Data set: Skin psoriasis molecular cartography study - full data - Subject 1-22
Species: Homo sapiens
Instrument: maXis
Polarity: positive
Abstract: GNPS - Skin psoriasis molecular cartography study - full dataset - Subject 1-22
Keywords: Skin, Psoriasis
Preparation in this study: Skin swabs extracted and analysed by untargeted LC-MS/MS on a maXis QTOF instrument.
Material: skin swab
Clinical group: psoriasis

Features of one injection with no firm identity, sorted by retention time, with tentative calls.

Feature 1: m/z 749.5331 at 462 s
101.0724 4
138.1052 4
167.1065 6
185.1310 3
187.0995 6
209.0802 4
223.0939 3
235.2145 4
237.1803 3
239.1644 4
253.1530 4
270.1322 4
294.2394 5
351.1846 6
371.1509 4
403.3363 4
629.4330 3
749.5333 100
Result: Ion formula probably C38H78NaO12+. This ion alone may not settle the call.

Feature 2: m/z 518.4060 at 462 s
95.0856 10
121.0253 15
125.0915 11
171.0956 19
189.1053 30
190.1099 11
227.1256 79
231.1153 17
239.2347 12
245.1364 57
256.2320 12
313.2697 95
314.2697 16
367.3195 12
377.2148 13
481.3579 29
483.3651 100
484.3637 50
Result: Ion formula probably C28H56NO7+.

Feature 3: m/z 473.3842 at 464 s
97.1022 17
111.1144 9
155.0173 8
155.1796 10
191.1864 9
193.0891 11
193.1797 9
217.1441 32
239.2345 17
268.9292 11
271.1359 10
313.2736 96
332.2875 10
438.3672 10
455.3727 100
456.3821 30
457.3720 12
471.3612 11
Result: Ion formula probably C27H53O6+.
Peaks: 97.1022 C7H13+ | 155.1796 C11H23+ | 217.1441 C11H21O4+ | 313.2736 C19H37O3+ (C8H16O3 lost) | 455.3727 C27H51O5+ (H2O lost)

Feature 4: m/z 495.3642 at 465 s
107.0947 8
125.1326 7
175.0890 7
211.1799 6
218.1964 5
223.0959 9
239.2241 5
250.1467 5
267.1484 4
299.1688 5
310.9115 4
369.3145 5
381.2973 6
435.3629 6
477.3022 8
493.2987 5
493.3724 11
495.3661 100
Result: Composition C27H52NaO6+; not identified further. This ion alone may not settle the call.

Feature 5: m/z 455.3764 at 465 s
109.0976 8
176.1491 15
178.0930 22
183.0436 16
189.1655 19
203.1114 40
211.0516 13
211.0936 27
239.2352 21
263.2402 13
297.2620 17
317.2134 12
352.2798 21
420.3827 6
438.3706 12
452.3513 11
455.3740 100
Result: Ion formula probably C27H51O5+. This ion alone may not settle the call.

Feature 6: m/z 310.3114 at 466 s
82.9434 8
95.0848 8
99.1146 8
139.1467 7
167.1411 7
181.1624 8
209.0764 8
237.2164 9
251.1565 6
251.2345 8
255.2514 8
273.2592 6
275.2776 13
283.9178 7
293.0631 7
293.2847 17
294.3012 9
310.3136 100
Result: Losses from the precursor: NH3 to 293.2847.

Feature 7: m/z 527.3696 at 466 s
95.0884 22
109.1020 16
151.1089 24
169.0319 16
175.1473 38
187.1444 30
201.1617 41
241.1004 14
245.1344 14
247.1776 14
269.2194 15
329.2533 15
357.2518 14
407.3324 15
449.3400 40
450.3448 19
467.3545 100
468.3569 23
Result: Composition C33H51O5+; not identified further. This scan alone may not settle the call.

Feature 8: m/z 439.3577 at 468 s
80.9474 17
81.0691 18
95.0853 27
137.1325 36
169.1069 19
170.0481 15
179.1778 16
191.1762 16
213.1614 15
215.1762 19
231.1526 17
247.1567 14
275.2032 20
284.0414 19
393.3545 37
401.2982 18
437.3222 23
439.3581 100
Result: Composition C30H47O2+; not identified further. Some main peaks are unassigned, so the spectrum may be mixed.

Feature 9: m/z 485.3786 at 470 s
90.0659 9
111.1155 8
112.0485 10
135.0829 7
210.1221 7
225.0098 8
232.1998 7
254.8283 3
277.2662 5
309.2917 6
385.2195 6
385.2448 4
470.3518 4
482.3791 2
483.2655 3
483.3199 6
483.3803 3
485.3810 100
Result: Ion formula probably C26H54NaO6+. This ion alone may not settle the call.

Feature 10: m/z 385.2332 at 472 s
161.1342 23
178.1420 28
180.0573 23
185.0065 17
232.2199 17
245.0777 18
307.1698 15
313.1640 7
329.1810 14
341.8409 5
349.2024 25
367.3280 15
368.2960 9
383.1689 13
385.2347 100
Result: Ion formula probably C22H34NaO4+. This scan alone may not settle the call.

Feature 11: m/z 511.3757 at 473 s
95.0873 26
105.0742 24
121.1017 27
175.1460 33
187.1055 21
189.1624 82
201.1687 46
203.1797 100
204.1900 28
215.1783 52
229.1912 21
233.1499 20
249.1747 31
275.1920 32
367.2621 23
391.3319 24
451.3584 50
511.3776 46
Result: Composition C33H51O4+; not identified further. Some main peaks are unassigned, so the spectrum may be mixed.

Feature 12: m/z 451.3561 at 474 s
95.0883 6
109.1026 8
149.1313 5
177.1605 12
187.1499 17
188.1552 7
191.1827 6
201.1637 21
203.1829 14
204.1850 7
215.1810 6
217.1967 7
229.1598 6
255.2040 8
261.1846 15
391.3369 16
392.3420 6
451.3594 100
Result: Composition C31H47O2+; not identified further. This scan alone may not settle the call.

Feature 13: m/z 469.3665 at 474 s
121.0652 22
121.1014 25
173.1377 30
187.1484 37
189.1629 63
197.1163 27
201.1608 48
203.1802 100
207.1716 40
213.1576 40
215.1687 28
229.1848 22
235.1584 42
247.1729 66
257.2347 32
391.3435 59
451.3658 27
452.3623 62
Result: Fragments with one fitting formula: 121.1014 C9H13+.

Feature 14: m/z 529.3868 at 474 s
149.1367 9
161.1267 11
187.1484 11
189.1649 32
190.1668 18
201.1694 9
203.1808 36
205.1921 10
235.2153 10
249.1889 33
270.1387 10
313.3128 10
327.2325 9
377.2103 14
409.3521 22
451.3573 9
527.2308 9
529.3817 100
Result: No annotation.

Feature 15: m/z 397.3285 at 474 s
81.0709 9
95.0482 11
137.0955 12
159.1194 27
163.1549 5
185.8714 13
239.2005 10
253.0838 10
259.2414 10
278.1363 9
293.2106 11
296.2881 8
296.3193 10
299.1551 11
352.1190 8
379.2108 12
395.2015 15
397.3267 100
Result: Composition C22H46NaO4+; not identified further. This ion alone may not settle the call.

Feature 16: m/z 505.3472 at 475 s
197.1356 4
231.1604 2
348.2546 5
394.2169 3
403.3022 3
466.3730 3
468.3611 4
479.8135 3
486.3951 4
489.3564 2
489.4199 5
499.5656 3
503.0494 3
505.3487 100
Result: Ion formula probably C28H50NaO6+. This ion alone may not settle the call.

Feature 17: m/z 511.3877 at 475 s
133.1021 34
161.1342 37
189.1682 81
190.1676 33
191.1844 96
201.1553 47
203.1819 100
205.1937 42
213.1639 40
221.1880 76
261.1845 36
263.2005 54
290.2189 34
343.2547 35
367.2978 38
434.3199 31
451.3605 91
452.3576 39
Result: Fragments with one fitting formula: 133.1021 C10H13+.

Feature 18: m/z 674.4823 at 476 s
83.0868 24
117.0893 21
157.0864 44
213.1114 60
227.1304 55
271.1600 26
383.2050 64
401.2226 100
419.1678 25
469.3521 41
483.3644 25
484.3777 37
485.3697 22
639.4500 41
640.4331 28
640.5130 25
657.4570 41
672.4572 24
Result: Composition C36H68NO10+; not identified further. Class: Glycerolipids. This scan alone may not settle the call.
Peaks: 157.0864 C8H13O3+ | 213.1114 C11H17O4+ | 227.1304 C15H17NO+• | 469.3521 C27H49O6+ | 483.3644 C28H51O6+ (C8H17NO4 lost) | 639.4500 C36H63O9+ (H2O + NH3 lost) | 657.4570 C36H65O10+ (NH3 lost)

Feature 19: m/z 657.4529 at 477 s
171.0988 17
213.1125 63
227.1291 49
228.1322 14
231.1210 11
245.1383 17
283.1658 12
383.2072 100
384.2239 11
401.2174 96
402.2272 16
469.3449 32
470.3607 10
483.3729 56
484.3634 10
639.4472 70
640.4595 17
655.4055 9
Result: Ion formula probably C36H65O10+.
Peaks: 213.1125 C11H17O4+ | 227.1291 C12H19O4+ | 231.1210 C11H19O5+ | 245.1383 C12H21O5+ | 383.2072 C20H31O7+ | 401.2174 C20H33O8+ | 402.2272 C20H34O8+• | 639.4472 C36H63O9+ (H2O lost)

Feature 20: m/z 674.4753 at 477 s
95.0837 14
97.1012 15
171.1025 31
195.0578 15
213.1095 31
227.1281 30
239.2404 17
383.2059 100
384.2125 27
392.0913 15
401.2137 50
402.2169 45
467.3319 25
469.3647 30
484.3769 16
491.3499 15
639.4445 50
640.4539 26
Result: Fragments with one fitting formula: 97.1012 C7H13+.

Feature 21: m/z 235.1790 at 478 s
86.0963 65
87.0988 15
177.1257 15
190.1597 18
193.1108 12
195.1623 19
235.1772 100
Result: Ranked ion formulas (unconfirmed): C14H23N2O+ 0.41. Fragments with one fitting formula: 86.0963 C5H12N+.

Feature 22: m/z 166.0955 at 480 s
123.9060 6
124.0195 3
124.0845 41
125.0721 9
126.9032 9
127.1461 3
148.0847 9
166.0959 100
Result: Ion formula probably C6H13N3NaO+. This scan alone may not settle the call.
Peaks: 124.0845 C4H11N3Na+ (C2H2O lost) | 125.0721 C6H9N2O+ (H4NNa lost) | 148.0847 C6H11N3Na+ (H2O lost) | 166.0959 C6H13N3NaO+ (precursor)

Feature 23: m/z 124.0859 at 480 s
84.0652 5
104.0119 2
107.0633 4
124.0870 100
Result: Ion formula probably C6H10N3+. This scan alone may not settle the call.

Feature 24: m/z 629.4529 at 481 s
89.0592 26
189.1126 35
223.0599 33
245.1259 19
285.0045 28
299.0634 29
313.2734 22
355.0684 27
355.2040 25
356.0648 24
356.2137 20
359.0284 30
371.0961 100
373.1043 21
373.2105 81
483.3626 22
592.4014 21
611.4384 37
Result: Fragments with one fitting formula: 89.0592 C4H9O2+.

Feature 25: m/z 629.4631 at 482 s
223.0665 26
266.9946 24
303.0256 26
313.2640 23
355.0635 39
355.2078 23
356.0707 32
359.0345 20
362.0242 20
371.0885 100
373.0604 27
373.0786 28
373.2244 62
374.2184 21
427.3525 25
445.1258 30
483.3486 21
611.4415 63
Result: Ion formula probably C35H65O9+. This scan alone may not settle the call. Some main peaks are unassigned, so the spectrum may be mixed.
